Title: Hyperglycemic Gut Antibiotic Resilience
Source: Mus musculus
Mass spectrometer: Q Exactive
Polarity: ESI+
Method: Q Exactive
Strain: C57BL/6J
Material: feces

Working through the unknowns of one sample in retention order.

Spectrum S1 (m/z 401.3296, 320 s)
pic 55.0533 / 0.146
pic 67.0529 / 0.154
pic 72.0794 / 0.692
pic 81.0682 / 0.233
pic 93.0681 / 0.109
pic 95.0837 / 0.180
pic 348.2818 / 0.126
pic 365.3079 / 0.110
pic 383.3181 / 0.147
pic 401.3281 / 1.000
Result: Precursor loses H2O to 383.3181, 2 H2O to 365.3079. Formula: undetermined. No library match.

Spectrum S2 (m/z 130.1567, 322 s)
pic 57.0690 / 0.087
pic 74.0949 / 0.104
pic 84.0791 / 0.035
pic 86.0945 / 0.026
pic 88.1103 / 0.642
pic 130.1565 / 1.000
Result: Precursor loses C3H6 to 88.1103, C4H8 to 74.0949. Formula: undetermined. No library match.

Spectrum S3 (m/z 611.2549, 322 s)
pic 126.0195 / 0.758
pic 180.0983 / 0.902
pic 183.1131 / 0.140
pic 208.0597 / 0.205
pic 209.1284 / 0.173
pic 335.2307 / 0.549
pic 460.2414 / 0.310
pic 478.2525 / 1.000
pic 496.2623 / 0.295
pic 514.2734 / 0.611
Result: Formula: undetermined. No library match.
